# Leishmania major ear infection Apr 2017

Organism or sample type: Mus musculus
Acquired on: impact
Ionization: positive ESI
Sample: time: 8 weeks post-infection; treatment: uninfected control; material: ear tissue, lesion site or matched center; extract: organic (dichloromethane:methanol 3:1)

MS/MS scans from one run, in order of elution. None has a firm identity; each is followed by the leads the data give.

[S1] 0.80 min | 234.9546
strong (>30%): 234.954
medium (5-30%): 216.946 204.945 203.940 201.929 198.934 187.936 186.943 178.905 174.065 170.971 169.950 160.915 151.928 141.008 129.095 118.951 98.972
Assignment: Likely inorganic or metal-containing ion. A better scan would help confirm this. Confidence 0.78.

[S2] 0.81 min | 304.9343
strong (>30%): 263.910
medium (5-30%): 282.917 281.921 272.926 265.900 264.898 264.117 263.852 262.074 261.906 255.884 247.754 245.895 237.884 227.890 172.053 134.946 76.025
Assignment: Likely inorganic or metal-containing ion. A better scan would help confirm this. Confidence 0.78.

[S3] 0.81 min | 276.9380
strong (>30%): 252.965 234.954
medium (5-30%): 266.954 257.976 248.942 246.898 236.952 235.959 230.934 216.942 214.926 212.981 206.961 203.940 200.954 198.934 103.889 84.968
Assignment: Likely inorganic or metal-containing ion. A better scan would help confirm this. Confidence 0.70.

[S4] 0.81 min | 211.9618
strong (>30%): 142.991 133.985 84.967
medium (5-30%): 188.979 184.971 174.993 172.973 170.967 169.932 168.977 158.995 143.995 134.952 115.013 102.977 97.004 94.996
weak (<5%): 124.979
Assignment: Likely inorganic or metal-containing ion. Confidence 0.80.

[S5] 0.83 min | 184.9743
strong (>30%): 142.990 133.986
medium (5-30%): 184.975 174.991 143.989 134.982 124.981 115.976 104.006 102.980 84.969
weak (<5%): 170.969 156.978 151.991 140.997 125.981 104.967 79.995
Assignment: Likely inorganic or metal-containing ion. Confidence 0.80.

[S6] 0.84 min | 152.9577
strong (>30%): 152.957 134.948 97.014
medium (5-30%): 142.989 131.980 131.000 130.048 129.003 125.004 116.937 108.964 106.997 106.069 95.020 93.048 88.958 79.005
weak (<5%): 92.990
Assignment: Mass differences fit H2O to 134.948, 2 H2O to 116.937.

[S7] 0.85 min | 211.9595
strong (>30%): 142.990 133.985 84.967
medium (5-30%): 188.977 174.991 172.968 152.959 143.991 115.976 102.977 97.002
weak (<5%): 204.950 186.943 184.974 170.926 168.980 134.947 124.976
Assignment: Likely inorganic or metal-containing ion. Confidence 0.80.

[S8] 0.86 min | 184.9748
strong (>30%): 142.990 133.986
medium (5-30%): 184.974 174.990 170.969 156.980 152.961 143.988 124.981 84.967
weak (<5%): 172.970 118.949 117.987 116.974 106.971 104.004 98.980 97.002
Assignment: Likely inorganic or metal-containing ion. Confidence 0.80.

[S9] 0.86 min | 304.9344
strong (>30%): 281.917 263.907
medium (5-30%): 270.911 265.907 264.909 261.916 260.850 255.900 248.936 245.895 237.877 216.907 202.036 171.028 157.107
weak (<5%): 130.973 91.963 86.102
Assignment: Likely inorganic or metal-containing ion. A better scan would help confirm this. Confidence 0.77.

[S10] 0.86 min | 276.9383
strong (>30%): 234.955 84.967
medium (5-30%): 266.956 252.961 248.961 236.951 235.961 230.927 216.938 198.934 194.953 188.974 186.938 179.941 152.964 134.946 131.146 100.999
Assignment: Likely inorganic or metal-containing ion. A better scan would help confirm this. Confidence 0.72.

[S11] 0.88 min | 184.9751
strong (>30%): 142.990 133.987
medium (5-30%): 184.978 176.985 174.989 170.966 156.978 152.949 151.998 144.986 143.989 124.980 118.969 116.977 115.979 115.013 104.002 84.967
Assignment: Likely inorganic or metal-containing ion. Confidence 0.80.

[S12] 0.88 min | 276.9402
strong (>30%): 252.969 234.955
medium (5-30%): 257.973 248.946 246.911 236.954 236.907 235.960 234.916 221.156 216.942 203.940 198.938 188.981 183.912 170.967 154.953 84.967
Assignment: Likely inorganic or metal-containing ion. A better scan would help confirm this. Confidence 0.56.

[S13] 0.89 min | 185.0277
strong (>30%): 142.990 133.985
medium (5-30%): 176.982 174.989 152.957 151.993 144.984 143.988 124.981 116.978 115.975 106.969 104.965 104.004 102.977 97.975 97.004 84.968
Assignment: Likely inorganic or metal-containing ion. Confidence 0.80.

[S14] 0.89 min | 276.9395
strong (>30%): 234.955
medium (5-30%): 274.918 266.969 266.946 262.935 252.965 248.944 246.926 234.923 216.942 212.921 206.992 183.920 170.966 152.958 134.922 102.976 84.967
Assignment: Likely inorganic or metal-containing ion. A better scan would help confirm this. Confidence 0.64.

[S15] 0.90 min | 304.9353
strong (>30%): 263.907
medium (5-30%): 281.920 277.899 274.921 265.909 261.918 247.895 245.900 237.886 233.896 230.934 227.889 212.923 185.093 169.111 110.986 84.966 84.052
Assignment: Likely inorganic or metal-containing ion. A better scan would help confirm this. Confidence 0.75.

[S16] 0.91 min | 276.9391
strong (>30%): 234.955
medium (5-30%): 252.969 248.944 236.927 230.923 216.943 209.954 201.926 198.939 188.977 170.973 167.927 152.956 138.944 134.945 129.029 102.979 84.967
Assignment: Likely inorganic or metal-containing ion. A better scan would help confirm this. Confidence 0.64.

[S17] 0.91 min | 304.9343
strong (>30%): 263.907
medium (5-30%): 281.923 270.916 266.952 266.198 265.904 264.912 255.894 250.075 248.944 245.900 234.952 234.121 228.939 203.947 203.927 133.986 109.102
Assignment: Likely inorganic or metal-containing ion. A better scan would help confirm this. Confidence 0.75.

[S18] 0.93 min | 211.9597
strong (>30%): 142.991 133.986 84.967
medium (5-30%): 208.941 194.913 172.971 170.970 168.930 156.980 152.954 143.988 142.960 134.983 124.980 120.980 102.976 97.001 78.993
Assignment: Likely inorganic or metal-containing ion. Confidence 0.80.

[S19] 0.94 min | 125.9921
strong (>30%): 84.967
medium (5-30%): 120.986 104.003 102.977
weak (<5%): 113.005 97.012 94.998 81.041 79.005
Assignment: Likely inorganic or metal-containing ion. Confidence 0.80.

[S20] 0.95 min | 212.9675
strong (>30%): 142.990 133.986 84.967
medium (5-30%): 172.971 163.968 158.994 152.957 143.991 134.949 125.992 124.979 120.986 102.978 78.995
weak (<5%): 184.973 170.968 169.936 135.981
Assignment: Likely inorganic or metal-containing ion. Confidence 0.80.

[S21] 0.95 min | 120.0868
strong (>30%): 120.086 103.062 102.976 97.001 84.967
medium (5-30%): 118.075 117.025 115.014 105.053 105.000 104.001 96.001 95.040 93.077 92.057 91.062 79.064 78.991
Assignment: Mass differences fit NH3 to 103.062, HCN to 93.077, C2H4 to 92.057.

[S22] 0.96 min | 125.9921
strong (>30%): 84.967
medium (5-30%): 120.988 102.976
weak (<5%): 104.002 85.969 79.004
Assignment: Likely inorganic or metal-containing ion. Confidence 0.80.

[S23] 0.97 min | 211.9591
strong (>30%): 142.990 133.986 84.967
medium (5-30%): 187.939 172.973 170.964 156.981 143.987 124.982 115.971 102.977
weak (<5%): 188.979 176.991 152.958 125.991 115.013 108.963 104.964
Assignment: Likely inorganic or metal-containing ion. Confidence 0.80.

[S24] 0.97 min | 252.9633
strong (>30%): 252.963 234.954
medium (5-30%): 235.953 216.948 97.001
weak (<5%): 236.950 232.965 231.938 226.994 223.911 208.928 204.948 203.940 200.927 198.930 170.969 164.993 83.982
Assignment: Likely inorganic or metal-containing ion. Confidence 0.80.

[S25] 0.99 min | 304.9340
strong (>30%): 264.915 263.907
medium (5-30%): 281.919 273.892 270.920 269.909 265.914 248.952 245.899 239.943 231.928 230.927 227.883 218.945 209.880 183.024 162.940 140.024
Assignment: Likely inorganic or metal-containing ion. A better scan would help confirm this. Confidence 0.78.
